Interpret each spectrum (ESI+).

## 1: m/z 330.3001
**top, > 50 %** 294.280 [C19H36NO+]
**high, 20–50 %** 295.284, 330.303 [C19H40NO3+ precursor]
**mid, 5–20 %** 95.086 [C7H11+], 97.103, 175.113, 211.215, 228.234 [C14H30NO+], 232.119, 264.262, 264.287, 274.254, 276.266, 312.289 [C19H38NO2+]
**low, ≤ 5 %** 269.175, 270.939, 275.255, 294.240
Call: Ion formula C19H40NO3+; adduct and structure open. A better scan would help confirm this. Elutes at 310 s.

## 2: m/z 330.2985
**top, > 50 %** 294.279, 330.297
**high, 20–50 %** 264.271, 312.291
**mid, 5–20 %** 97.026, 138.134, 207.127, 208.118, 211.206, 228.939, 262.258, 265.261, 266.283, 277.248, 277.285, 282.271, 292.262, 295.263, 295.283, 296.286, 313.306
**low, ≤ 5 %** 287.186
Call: Precursor loses H2O + NH3 to 295.263. Tentative formulas, best first: C19H40NO3+, score 0.82. Top candidate: [M+H]+ of C19H39NO3. If C19H40NO3+: assigned ions: 312.291 C19H38NO2+, 295.263 C19H35O2+, 294.279 C19H36NO+, 266.283 C18H36N+, 211.206 C14H27O+. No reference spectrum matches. Elutes at 311 s.

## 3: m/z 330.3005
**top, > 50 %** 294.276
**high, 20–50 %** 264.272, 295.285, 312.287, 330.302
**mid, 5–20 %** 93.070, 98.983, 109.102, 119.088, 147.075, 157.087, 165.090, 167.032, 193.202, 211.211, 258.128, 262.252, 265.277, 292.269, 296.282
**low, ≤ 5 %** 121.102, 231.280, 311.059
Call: Ion formula C19H40NO3+; adduct and structure open. A better scan would help confirm this. Elutes at 311 s.

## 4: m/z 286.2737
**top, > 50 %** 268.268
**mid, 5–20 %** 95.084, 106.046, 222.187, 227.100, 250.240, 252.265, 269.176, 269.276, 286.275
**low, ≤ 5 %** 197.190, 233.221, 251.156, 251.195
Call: Ion formula C17H36NO2+; adduct and structure open. Much of the strong signal is not assigned to this ion. Elutes at 313 s.

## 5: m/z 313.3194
**top, > 50 %** 268.264 [C17H34NO+], 313.322 [C19H41N2O+ precursor]
**high, 20–50 %** 269.263
**mid, 5–20 %** 91.052, 178.015, 211.209
**low, ≤ 5 %** 139.113, 155.103, 163.068, 205.094, 270.267, 296.178, 311.296
Call: Likely formula C19H40N2O ([M+H]+, ion C19H41N2O+). A better scan would help confirm this. Elutes at 317 s.
Structure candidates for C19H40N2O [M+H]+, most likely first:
  N-[3-(dimethylamino)propyl]tetradecanamide, CCCCCCCCCCCCCC(=O)NCCCN(C)C, p=0.34
  N-[2-(dimethylamino)ethyl]pentadecanamide, CCCCCCCCCCCCCCC(=O)NCCN(C)C, p=0.08
  N-[3-(dimethylamino)propyl]-2-hexyloctanamide, CCCCCCC(CCCCCC)C(=O)NCCCN(C)C, p=0.03
  N-[2-(dimethylamino)ethyl]-N-methyltetradecanamide, CCCCCCCCCCCCCC(=O)N(C)CCN(C)C, p=0.03
  none of these, p=0.52

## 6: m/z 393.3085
**top, > 50 %** 393.310 [C21H42N2NaO3+ precursor]
**mid, 5–20 %** 126.052 [C4H9NNaO2+], 268.263 [C17H34NO+], 290.245 [C17H33NNaO+], 335.307 [C21H39N2O+], 336.302
**low, ≤ 5 %** 100.077, 127.057, 184.125 [C14H16+•], 269.267, 291.258, 317.103, 323.126, 329.010, 349.331
Call: [M+Na]+ of C21H42N2O3; probably Myristamidopropyl betaine, CCCCCCCCCCCCCC(=O)NCCC[N+](C)(C)CC(=O)[O-] or a near isomer. Likely class: Carboxylic acids and derivatives. Elutes at 318 s.
Structure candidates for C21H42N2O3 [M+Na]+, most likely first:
  Myristamidopropyl betaine, CCCCCCCCCCCCCC(=O)NCCC[N+](C)(C)CC(=O)[O-], p=0.71
  none of these, p=0.29

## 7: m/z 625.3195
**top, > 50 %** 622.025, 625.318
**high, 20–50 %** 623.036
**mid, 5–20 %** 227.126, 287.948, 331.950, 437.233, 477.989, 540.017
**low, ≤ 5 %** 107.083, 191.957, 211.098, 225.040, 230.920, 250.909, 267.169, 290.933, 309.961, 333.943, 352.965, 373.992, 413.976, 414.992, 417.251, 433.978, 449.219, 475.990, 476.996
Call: Best ion formula, uncertain: C30H50NaO12+. A better scan would help confirm this. Much of the strong signal is not assigned to this ion. Elutes at 319 s.

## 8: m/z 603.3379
**top, > 50 %** 227.129 [C12H19O4+], 397.221 [C21H33O7+], 415.231 [C21H35O8+]
**high, 20–50 %** 228.132, 416.237, 567.315 [C30H47O10+], 568.329, 586.338 [C30H50O11+•]
**mid, 5–20 %** 125.098, 141.088, 171.101 [C9H15O3+], 190.113, 205.046, 231.124 [C11H19O5+], 251.018 [C11H7O7+], 263.054 [C13H11O6+], 278.228, 320.886, 325.257, 327.210 [C25H27+], 344.113, 367.233 [C17H35O8+], 389.227, 398.231, 495.081, 559.055, 569.315, 585.323 [C30H49O11+]
Call: Best ion formula, uncertain: C30H51O12+. Elutes at 320 s.

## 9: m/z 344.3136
**top, > 50 %** 308.295 [C20H38NO+]
**high, 20–50 %** 326.302, 344.314 [C20H42NO3+ precursor]
**mid, 5–20 %** 172.945, 278.285 [C19H36N+], 288.268, 290.284 [C20H36N+], 309.295
**low, ≤ 5 %** 93.064, 94.061, 95.049, 118.000, 167.083, 190.955, 238.888, 240.230, 243.255, 265.210, 274.258, 276.265, 279.290, 289.150, 306.278, 325.201, 325.252, 326.256, 327.308, 341.132
Call: Ion formula C20H42NO3+; adduct and structure open. A better scan would help confirm this. Elutes at 326 s.

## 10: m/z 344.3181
**top, > 50 %** 308.294 [C20H38NO+]
**high, 20–50 %** 309.297, 326.307 [C20H40NO2+]
**mid, 5–20 %** 109.099, 278.287, 279.290, 280.297, 306.280, 327.309, 341.132
**low, ≤ 5 %** 106.063, 121.102 [C9H13+], 123.115, 127.114, 165.121, 207.136, 211.132, 225.219, 242.246 [C15H32NO+], 244.248, 273.255, 276.268, 288.262, 291.267, 307.283, 310.288
Call: Ion formula C20H42NO3+; adduct and structure open. A better scan would help confirm this. Elutes at 326 s.

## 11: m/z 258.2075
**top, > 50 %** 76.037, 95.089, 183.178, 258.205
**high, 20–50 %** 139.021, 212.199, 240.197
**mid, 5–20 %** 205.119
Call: Ion formula C14H28NO3+; adduct and structure open. A better scan would help confirm this. Much of the strong signal is not assigned to this ion. Elutes at 327 s.

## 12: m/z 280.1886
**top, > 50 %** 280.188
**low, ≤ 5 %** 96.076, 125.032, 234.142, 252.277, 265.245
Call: Best ion formula, uncertain: C14H27NNaO3+. A better scan would help confirm this. Elutes at 328 s.

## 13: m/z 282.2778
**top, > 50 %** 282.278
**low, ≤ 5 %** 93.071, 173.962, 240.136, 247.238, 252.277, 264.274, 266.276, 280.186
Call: Best ion formula, uncertain: C18H36NO+. Elutes at 330 s.

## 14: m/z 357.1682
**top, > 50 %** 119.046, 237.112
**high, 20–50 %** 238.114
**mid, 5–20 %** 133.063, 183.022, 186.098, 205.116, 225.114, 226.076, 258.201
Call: Best ion formula, uncertain: C21H25O5+. A better scan would help confirm this. Much of the strong signal is not assigned to this ion. Elutes at 330 s.

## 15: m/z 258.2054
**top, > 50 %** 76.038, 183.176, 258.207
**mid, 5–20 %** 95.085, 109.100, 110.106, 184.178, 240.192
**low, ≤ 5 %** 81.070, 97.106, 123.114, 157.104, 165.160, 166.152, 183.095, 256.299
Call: Ion formula C14H28NO3+; adduct and structure open. A better scan would help confirm this. Elutes at 330 s.

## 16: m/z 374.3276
**top, > 50 %** 255.230 [C16H31O2+], 374.324 [C21H44NO4+ precursor]
**mid, 5–20 %** 119.048 [C8H7O+], 201.163 [C15H21+], 237.114, 256.237
**low, ≤ 5 %** 91.052, 227.134, 238.119, 239.164, 243.176, 257.232, 260.186 [C13H26NO4+], 270.269, 271.068, 331.301, 358.272, 372.171
Call: Tentatively bis(2-hydroxyethyl)-methyl-(2-tetradecanoyloxyethyl)azanium, CCCCCCCCCCCCCC(=O)OCC[N+](C)(CCO)CCO or a related isomer (C21H44NO4, [M]+). Elutes at 331 s.
Structure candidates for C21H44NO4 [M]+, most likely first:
  bis(2-hydroxyethyl)-methyl-(2-tetradecanoyloxyethyl)azanium, CCCCCCCCCCCCCC(=O)OCC[N+](C)(CCO)CCO, p=0.54
  none of these, p=0.46

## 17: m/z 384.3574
**top, > 50 %** 282.279 [C18H36NO+], 384.356 [C22H46N3O2+ precursor]
**high, 20–50 %** 283.282
**mid, 5–20 %** 367.328
**low, ≤ 5 %** 86.057, 217.118, 227.144, 282.970, 357.178, 366.347 [C22H44N3O+], 376.033
Call: Best ion formula, uncertain: C22H46N3O2+. A better scan would help confirm this. Elutes at 338 s.
Structure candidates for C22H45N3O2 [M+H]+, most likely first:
  2-(4-aminobutanoylamino)-2-ethylhexadecanamide, CCCCCCCCCCCCCCC(CC)(NC(=O)CCCN)C(N)=O, p=0.13
  none of these, p=0.87

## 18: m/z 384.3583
**top, > 50 %** 282.280 [C18H36NO+], 384.358 [C22H46N3O2+ precursor]
**high, 20–50 %** 283.283
**mid, 5–20 %** 86.061, 366.345 [C22H44N3O+]
**low, ≤ 5 %** 85.101 [C6H13+], 141.090, 359.250, 367.348, 368.335, 371.240
Call: Best ion formula, uncertain: C22H46N3O2+. A better scan would help confirm this. Elutes at 339 s.
Structure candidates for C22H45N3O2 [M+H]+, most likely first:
  2-(4-aminobutanoylamino)-2-ethylhexadecanamide, CCCCCCCCCCCCCCC(CC)(NC(=O)CCCN)C(N)=O, p=0.13
  none of these, p=0.87

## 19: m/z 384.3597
**top, > 50 %** 282.280 [C18H36NO+], 384.359 [C22H46N3O2+ precursor]
**mid, 5–20 %** 283.279
**low, ≤ 5 %** 86.059 [C4H8NO+], 105.067, 109.097, 126.046, 177.056, 281.294, 300.311, 305.286, 338.152, 341.181, 351.257, 366.353, 367.341, 382.175
Call: Best ion formula, uncertain: C22H46N3O2+. A better scan would help confirm this. Elutes at 339 s.
Structure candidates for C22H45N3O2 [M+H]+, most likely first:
  2-(4-aminobutanoylamino)-2-ethylhexadecanamide, CCCCCCCCCCCCCCC(CC)(NC(=O)CCCN)C(N)=O, p=0.13
  none of these, p=0.87

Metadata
Species: Homo sapiens
MS platform: maXis
Preparation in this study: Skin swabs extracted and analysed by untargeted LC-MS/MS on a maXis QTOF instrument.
Material: skin swab
Clinical group: psoriasis
Dataset: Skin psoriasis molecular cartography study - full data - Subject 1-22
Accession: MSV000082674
